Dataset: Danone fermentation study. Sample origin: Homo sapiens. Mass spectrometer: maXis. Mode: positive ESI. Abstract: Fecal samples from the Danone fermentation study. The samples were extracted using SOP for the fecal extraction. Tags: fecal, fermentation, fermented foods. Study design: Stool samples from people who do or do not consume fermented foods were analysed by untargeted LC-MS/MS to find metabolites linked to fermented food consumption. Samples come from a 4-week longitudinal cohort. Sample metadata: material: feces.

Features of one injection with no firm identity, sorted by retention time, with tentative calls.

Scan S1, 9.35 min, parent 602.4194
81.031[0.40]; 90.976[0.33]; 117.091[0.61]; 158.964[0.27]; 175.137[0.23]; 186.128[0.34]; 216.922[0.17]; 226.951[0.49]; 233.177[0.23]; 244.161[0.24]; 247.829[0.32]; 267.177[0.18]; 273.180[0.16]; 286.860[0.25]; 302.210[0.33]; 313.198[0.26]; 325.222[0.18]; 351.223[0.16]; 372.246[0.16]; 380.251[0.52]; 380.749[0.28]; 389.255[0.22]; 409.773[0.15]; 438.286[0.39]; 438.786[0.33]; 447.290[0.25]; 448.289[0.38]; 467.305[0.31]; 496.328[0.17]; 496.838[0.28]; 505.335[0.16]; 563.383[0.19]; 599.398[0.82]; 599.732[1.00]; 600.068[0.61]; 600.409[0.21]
Low-mass fragments fit 117.091 C6H13O2+.

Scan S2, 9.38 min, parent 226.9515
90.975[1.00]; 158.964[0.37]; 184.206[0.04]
Probably not a sample metabolite as such: salt cluster ion, C3H3O6Na4+.

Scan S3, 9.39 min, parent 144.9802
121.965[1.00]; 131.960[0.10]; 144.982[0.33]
Reads as inorganic or metal-containing ion.

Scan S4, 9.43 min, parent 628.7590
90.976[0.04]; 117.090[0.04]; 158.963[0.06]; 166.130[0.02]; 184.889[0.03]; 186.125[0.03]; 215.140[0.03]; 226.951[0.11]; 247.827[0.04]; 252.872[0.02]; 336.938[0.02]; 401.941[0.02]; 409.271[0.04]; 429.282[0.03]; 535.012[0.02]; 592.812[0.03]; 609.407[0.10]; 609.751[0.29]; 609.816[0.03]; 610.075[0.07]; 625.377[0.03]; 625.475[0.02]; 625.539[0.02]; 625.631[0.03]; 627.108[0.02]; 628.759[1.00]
Reads as inorganic or metal-containing ion. This scan alone may not settle the call.

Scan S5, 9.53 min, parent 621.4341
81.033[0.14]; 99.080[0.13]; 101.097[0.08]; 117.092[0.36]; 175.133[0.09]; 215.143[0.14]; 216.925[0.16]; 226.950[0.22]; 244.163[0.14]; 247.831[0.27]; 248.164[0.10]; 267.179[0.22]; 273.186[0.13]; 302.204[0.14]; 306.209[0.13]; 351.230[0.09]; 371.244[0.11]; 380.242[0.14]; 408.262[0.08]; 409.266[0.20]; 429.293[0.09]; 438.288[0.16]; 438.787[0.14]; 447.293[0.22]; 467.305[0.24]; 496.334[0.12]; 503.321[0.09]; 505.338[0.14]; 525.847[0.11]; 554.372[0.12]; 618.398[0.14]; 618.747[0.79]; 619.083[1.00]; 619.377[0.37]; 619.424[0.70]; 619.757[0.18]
Low-mass fragments fit 117.092 C6H13O2+, 99.080 C6H11O+.

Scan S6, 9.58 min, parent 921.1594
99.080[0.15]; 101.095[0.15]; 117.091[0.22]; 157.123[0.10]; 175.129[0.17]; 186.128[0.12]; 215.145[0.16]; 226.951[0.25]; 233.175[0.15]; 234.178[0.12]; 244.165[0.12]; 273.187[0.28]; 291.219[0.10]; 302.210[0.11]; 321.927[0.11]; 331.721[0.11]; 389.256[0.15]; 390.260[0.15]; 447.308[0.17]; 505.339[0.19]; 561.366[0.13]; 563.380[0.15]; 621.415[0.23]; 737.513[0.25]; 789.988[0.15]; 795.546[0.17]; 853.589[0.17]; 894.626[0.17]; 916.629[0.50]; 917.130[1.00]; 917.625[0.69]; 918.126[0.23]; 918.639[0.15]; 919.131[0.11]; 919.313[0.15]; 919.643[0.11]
Low-mass fragments fit 157.123 C9H17O2+, 117.091 C6H13O2+.

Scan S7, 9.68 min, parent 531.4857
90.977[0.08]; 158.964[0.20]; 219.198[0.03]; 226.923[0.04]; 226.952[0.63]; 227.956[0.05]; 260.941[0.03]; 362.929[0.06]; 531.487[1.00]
Composition C32H64N2NaO2+; not identified further. Another ion of the same compound would help confirm this.

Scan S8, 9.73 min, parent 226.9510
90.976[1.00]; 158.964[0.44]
Probably not a sample metabolite as such: salt cluster ion, C3HO4F3Na3+.

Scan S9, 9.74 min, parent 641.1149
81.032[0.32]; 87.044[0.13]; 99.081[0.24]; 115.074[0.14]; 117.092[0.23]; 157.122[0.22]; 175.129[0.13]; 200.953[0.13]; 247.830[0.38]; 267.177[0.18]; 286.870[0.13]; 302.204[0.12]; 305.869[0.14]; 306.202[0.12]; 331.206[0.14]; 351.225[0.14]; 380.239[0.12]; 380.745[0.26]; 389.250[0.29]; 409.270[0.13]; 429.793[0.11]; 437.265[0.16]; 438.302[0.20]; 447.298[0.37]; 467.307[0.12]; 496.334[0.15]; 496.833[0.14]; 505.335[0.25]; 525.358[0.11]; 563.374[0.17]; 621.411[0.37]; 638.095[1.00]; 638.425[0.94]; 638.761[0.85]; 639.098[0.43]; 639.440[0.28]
Tentative composition C30H25O16+. This scan alone may not settle the call. Much of the strong signal is not assigned to this ion.

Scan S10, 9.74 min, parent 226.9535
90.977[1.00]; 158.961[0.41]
Probably not a sample metabolite as such: salt cluster ion, C3HO4F3Na3+.

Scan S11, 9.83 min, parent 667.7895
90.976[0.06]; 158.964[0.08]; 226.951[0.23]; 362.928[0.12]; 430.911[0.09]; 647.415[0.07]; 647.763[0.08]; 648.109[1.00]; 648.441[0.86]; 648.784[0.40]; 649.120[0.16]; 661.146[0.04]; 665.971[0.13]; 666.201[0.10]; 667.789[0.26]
Reads as inorganic or metal-containing ion. This scan alone may not settle the call.

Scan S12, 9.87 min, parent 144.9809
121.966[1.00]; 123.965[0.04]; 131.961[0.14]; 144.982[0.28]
Reads as inorganic or metal-containing ion.

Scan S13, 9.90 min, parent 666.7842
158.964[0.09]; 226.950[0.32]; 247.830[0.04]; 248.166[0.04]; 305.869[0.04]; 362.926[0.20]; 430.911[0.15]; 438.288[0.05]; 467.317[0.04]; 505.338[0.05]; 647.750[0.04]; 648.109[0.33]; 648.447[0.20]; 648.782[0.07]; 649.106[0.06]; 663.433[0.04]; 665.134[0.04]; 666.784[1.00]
Reads as inorganic or metal-containing ion. This scan alone may not settle the call.

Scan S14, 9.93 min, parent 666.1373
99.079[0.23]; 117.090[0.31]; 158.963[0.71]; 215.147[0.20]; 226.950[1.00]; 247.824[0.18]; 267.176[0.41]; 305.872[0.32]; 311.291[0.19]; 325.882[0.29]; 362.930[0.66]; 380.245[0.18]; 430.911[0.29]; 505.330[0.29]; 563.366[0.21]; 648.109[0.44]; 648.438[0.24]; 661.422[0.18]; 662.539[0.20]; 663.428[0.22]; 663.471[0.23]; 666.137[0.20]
Reads as inorganic or metal-containing ion. This scan alone may not settle the call.

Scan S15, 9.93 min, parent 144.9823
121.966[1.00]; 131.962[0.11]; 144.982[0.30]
Reads as inorganic or metal-containing ion.
